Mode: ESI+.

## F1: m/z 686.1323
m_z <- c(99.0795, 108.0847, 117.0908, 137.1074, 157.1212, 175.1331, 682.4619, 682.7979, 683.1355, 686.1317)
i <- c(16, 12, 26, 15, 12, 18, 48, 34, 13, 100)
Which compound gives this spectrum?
Fragments with one fitting formula: 137.1074 C8H13N2+, 117.0908 C6H13O2+. tR 9.7 min.

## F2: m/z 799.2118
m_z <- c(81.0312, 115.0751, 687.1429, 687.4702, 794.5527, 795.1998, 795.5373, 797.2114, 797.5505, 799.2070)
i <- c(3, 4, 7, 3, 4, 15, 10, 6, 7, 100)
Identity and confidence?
Fragments with one fitting formula: 115.0751 C6H11O2+. tR 9.8 min.

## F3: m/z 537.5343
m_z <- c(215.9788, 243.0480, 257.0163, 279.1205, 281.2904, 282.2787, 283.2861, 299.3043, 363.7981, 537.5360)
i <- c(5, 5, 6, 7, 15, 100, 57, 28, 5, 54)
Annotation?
Candidate ion formulas, none certain: C34H69N2O2+ 0.18. tR 10.3 min.

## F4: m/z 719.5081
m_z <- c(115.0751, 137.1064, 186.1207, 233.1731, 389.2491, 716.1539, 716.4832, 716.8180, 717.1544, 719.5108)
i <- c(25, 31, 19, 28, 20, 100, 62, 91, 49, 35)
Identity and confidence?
Fragments with one fitting formula: 137.1064 C8H13N2+, 115.0751 C6H11O2+. tR 9.9 min.

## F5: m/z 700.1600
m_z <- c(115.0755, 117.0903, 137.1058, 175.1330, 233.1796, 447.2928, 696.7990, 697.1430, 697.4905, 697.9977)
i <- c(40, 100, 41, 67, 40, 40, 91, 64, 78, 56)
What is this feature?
Fragments with one fitting formula: 117.0903 C6H13O2+, 115.0755 C6H11O2+. tR 9.7 min.

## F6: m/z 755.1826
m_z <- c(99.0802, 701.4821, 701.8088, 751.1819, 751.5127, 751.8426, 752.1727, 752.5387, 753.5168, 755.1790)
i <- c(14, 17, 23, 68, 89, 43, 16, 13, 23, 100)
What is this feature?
Fragments with one fitting formula: 99.0802 C6H11O+. tR 9.9 min.

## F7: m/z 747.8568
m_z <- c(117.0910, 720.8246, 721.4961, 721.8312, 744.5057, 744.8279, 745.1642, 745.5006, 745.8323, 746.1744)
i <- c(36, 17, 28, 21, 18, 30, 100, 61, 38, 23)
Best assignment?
Fragments with one fitting formula: 117.0910 C6H13O2+. tR 9.9 min.

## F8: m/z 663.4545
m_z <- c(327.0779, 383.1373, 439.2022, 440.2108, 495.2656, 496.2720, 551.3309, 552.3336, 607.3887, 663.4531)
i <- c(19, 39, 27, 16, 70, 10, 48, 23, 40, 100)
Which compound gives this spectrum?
Tentatively Tris(2,4-di-tert-butylphenyl)phosphate, CC(C)(C)c1ccc(OP(=O)(Oc2ccc(C(C)(C)C)cc2C(C)(C)C)Oc2ccc(C(C)(C)C)cc2C(C)(C)C)c(C(C)(C)C)c1 (C42H63O4P, [M+H]+). Class: Organic phosphoric acids and derivatives. Confidence 0.63. tR 10.0 min.
Peaks: 383.1373 C22H24O4P+; 439.2022 C26H32O4P+; 440.2108 C26H33O4P+•; 495.2656 C30H40O4P+; 607.3887 C38H56O4P+ (C4H8 lost); 663.4531 precursor
Chance of each structure for C42H63O4P [M+H]+: Tris(2,4-di-tert-butylphenyl)phosphate, CC(C)(C)c1ccc(OP(=O)(Oc2ccc(C(C)(C)C)cc2C(C)(C)C)Oc2ccc(C(C)(C)C)cc2C(C)(C)C)c(C(C)(C)C)c1 (63%); other (37%)

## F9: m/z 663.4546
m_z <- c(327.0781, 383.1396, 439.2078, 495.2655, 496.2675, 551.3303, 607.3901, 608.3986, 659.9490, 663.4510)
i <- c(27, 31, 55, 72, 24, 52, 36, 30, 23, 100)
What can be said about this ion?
[M+H]+ of C42H63O4P; a weak lead is Tris(2,4-di-tert-butylphenyl)phosphate, CC(C)(C)c1ccc(OP(=O)(Oc2ccc(C(C)(C)C)cc2C(C)(C)C)Oc2ccc(C(C)(C)C)cc2C(C)(C)C)c(C(C)(C)C)c1 or something close to it. tR 10.0 min.

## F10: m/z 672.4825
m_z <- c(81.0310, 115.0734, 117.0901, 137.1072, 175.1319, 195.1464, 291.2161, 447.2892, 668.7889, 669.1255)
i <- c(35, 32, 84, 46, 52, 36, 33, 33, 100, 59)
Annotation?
Fragments with one fitting formula: 137.1072 C8H13N2+. tR 9.7 min.

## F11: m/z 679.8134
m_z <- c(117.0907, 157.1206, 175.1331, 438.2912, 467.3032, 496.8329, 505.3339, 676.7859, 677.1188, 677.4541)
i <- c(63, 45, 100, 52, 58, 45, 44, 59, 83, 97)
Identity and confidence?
Fragments with one fitting formula: 117.0907 C6H13O2+. tR 9.6 min.

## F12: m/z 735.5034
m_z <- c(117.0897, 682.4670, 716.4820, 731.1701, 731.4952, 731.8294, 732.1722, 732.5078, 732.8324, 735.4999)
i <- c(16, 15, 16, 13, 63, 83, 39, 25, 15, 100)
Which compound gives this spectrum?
Ion formula probably C42H71O10+. This scan alone may not settle the call. tR 9.7 min.

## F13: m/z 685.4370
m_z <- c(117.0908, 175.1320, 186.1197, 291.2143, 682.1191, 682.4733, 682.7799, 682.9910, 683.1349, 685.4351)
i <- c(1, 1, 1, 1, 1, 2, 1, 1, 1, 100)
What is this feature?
The ion is C42H63NaO4P+. Another ion of the same compound would help confirm this. tR 10.0 min.

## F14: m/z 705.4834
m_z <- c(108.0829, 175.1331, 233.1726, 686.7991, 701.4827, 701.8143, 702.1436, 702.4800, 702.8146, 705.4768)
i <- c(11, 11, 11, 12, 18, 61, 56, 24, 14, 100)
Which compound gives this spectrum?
No confident match or formula. tR 9.9 min.

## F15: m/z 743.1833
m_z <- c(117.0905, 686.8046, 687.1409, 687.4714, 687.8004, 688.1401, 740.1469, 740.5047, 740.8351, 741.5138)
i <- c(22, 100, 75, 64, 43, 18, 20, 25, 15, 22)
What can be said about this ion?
Fragments with one fitting formula: 117.0905 C6H13O2+. tR 9.7 min.

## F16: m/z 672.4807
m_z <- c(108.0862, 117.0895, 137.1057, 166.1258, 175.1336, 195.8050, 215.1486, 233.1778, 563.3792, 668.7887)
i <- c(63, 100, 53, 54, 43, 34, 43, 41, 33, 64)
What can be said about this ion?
Unassigned. tR 9.7 min.

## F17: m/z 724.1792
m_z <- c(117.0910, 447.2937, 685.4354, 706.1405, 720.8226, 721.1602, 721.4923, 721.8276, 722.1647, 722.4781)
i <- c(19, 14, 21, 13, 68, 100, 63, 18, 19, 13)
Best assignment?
Fragments with one fitting formula: 117.0910 C6H13O2+. tR 10.2 min.

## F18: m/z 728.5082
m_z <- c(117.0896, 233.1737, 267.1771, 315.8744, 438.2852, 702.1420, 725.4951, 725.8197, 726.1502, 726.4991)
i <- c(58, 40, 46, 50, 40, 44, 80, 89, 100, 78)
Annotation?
Unassigned. tR 9.7 min.

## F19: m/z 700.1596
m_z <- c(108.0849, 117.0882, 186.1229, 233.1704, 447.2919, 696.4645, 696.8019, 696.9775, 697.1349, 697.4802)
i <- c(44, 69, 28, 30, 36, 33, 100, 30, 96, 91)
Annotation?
Not annotated. tR 9.6 min.

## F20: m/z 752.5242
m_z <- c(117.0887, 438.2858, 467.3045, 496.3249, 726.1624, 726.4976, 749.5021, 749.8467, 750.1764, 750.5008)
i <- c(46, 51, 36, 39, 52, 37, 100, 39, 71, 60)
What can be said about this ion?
Ion formula probably C42H75NO8P+. This scan alone may not settle the call. tR 10.3 min.

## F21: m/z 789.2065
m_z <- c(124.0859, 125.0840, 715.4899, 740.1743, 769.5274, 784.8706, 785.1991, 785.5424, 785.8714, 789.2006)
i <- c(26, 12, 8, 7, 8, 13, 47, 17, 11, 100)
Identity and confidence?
Fragments with one fitting formula: 124.0859 C6H10N3+. tR 10.1 min.

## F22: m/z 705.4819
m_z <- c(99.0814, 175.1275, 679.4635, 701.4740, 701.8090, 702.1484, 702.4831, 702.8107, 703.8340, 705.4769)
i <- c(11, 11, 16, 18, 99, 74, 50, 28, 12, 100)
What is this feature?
No confident match or formula. tR 9.9 min.

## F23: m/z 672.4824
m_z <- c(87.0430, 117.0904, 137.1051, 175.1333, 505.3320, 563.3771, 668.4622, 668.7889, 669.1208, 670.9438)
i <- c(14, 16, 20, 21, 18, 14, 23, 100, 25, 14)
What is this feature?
Fragments with one fitting formula: 117.0904 C6H13O2+, 87.0430 C4H7O2+. tR 9.7 min.

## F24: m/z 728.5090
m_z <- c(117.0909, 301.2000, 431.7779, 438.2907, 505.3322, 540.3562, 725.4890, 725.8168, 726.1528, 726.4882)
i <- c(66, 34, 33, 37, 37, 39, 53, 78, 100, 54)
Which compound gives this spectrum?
Fragments with one fitting formula: 117.0909 C6H13O2+. tR 9.7 min.
